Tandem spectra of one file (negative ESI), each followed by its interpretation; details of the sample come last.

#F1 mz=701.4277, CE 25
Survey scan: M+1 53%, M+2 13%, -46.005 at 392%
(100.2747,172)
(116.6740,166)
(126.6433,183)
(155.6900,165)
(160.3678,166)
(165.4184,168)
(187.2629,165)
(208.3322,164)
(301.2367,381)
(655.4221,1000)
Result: Tentative composition C40H61O10-. This scan alone may not settle the call. Elutes at 5.0 min.

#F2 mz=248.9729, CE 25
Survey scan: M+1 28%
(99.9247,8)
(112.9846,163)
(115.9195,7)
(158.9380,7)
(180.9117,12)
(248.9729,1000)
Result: Reads as inorganic or metal-containing ion. This scan alone may not settle the call. Estimated probability 0.78. Elutes at 4.4 min.

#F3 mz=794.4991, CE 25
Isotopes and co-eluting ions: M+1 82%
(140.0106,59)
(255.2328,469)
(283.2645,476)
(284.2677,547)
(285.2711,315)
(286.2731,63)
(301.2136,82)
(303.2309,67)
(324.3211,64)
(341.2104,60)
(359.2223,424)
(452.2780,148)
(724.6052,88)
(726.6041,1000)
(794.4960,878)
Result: Tentative composition C43H73NO10P-. Estimated probability 0.80. Elutes at 4.5 min.
Fragment ions: 255.2328 C16H31O2- | 283.2645 C18H35O2- | 341.2104 C15H34O6P- | 359.2223 C22H31O4- | 452.2780 C21H43NO7P- | 794.4960 precursor

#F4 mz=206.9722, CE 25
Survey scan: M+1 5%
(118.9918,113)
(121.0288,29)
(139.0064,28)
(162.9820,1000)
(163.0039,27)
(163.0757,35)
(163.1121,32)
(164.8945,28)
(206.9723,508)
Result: Reads as inorganic or metal-containing ion. This scan alone may not settle the call. Estimated probability 0.78. Elutes at 4.7 min.

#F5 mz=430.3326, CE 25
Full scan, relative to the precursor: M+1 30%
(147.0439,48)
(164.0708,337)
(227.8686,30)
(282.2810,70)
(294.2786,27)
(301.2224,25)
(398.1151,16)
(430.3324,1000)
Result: [M-H]- of C27H45NO3; probably N-Stearoyl phenylalanine, CCCCCCCCCCCCCCCCCC(=O)NC(Cc1ccccc1)C(=O)O or a near isomer. Estimated probability 0.78. Elutes at 5.0 min.
Chance of each structure for C27H45NO3 [M-H]-: 0.78 N-Stearoyl phenylalanine, CCCCCCCCCCCCCCCCCC(=O)NC(Cc1ccccc1)C(=O)O | 0.22 not listed
Fragment ions: 164.0708 C9H10NO2- | 430.3324 precursor

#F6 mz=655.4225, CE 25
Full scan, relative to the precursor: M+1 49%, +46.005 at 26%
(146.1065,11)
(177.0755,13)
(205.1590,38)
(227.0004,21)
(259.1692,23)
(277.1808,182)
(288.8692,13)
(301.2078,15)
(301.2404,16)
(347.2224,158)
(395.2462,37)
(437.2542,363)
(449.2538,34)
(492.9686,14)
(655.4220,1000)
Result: Tentatively CC(C)(C)c1cc(CCC(=O)OCC(CO)(CO)COC(=O)CCc2cc(C(C)(C)C)c(O)c(C(C)(C)C)c2)cc(C(C)(C)C)c1O or a related isomer (C39H60O8, [M-H]-). Estimated probability 0.53. Elutes at 5.0 min.
Chance of each structure for C39H60O8 [M-H]-: 0.38 CC(C)(C)c1cc(CCC(=O)OCC(CO)(CO)COC(=O)CCc2cc(C(C)(C)C)c(O)c(C(C)(C)C)c2)cc(C(C)(C)C)c1O | 0.62 not listed
Fragment ions: 205.1590 C14H21O- | 259.1692 C17H23O2- | 277.1808 C17H25O3- | 347.2224 C21H31O4- | 437.2542 C24H37O7- | 449.2538 C25H37O7- | 655.4220 precursor

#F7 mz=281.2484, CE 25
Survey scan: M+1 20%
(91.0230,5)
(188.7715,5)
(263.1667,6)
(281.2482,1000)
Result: Tentative composition C18H33O2-. Elutes at 5.1 min.

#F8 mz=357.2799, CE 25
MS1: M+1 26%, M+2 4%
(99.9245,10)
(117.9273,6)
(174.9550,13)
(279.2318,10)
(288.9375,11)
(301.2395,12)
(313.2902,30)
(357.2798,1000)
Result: A weak lead: FA 24:5, C24H38O2, [M-H]-. Elutes at 4.4 min.

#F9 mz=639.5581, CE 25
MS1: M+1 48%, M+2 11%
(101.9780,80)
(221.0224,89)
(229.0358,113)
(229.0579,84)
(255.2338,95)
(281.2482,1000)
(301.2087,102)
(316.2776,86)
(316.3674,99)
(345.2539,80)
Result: Tentative composition C39H75O6-. Elutes at 4.4 min.
Fragment ions: 281.2482 C18H33O2-

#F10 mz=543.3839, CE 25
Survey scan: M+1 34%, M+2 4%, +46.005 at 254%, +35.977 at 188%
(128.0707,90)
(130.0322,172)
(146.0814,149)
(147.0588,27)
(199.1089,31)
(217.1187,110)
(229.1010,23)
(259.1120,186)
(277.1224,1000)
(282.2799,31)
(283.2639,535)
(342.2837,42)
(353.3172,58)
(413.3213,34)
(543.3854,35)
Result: C29H55N2O5S-; most likely C29H56N2O5S as [M-H]-. No structure assigned. Estimated probability 0.87. Elutes at 5.1 min.
Chance of each structure for C29H56N2O5S [M-H]-: 0.17 CCCCCCCCCCCCCCCCCC(=O)SCCNC(=O)CCNC(=O)C(O)C(C)(C)CO (in silico) | 0.83 not listed
Fragment ions: 128.0707 C6H10NO2- | 130.0322 C5H8NOS- | 146.0814 C6H12NO3- | 217.1187 C9H17N2O4- | 283.2639 C18H35O2- | 342.2837 C20H40NOS- | 353.3172 C21H41N2O2- | 543.3854 precursor

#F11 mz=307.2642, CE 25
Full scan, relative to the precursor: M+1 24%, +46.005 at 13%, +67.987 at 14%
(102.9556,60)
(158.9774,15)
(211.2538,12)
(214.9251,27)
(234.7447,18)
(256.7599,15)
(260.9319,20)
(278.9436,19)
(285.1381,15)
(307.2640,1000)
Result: Tentative composition C20H35O2-. Elutes at 4.7 min.

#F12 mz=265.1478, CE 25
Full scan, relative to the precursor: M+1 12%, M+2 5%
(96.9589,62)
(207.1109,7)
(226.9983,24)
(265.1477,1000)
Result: Tentative composition C12H25O4S-. Elutes at 4.8 min.

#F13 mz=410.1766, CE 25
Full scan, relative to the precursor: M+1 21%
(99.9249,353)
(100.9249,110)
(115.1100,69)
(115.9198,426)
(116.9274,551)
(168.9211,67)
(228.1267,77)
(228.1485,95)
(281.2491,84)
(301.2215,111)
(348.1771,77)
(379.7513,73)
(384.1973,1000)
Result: Probably not a sample metabolite as such: iron adduct ion, FeC17H37NO4Cl-. Estimated probability 0.70. Elutes at 4.8 min.

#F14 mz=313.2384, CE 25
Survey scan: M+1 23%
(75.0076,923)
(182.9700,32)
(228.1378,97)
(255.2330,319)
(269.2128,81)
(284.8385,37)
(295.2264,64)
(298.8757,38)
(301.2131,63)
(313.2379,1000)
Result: C18H33O4-; most likely C18H34O4 as [M-H]-. No structure assigned. Elutes at 4.5 min.

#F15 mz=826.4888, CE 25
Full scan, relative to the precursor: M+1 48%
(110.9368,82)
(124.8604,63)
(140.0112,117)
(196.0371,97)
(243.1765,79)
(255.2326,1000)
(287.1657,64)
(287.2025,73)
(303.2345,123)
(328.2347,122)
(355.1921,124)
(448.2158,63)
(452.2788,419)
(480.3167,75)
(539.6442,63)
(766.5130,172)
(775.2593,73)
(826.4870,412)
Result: A weak lead: PE 38:6;O4, C43H74NO12P, [M-H]-. Estimated probability 0.66. Elutes at 4.4 min.
Fragment ions: 140.0112 C2H7NO4P- | 196.0371 C5H11NO5P- | 255.2326 C16H31O2- | 287.1657 C18H23O3- | 355.1921 C22H27O4- | 452.2788 C21H43NO7P- | 480.3167 C23H46NO9- | 826.4870 precursor

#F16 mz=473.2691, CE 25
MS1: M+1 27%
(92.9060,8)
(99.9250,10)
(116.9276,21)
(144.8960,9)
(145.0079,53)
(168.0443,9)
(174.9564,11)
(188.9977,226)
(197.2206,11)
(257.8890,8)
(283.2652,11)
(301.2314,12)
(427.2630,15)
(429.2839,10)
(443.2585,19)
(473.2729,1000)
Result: Formula candidates: C23H41N2O6S- (51% of fragment height). If C23H41N2O6S-: fragments: 443.2585 C22H39N2O5S-, 427.2630 C22H39N2O4S-, 301.2314 C16H33N2OS-, 188.9977 C5H5N2O4S-, 145.0079 C4H5N2O2S-. Elutes at 4.4 min.

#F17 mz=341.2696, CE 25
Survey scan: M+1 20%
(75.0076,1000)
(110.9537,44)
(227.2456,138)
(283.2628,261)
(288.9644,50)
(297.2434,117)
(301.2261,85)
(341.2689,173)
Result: Ion formula C20H37O4-; adduct and structure open. This scan alone may not settle the call. Elutes at 4.7 min.

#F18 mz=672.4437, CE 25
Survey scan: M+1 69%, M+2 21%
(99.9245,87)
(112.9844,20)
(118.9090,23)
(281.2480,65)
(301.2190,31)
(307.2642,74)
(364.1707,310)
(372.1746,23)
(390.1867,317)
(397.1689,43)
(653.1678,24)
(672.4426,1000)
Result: Formula candidates: C46H58NO3- (69% of fragment height); C34H62N3O10- (69% of fragment height). Elutes at 4.7 min.

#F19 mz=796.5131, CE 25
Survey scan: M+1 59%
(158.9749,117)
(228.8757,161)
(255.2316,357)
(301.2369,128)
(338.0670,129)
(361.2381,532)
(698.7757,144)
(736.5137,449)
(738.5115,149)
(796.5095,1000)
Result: Tentative composition C43H75NO10P-. Elutes at 4.9 min.

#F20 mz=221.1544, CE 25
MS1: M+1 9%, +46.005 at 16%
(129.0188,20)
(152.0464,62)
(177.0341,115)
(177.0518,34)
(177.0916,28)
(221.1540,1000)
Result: Ion formula C14H21O2-; adduct and structure open. Possibly formed in the source. Elutes at 4.7 min.

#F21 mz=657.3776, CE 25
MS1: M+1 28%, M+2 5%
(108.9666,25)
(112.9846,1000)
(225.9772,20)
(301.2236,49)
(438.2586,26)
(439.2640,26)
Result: Tentative composition C31H58N2NaO9S-. This ion alone may not settle the call. Estimated probability 0.54. Elutes at 5.0 min.
Fragment ions: 112.9846 C2H2NaO4-

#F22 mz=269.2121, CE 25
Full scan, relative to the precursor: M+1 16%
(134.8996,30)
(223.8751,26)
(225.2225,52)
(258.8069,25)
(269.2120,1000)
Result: Tentative composition C16H29O3-. Elutes at 4.9 min.

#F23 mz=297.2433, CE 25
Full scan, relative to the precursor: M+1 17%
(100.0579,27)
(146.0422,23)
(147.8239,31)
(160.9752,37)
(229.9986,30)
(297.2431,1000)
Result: Tentative composition C18H33O3-. Elutes at 4.6 min.

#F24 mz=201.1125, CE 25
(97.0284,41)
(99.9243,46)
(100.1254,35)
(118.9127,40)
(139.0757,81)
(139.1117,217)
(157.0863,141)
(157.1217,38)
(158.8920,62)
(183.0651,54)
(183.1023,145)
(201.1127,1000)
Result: Tentative composition C10H17O4-. The spectrum may be mixed. Elutes at 4.8 min.

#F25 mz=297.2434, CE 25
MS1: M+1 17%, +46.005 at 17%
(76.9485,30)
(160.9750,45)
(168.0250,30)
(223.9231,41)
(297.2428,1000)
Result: Tentative composition C18H33O3-. Elutes at 5.0 min.

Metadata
Acquired on: Thermo Q Exactive Plus Orbitrap
Method: negative mode, reversed phase C18
Run type: pooled QC
Sample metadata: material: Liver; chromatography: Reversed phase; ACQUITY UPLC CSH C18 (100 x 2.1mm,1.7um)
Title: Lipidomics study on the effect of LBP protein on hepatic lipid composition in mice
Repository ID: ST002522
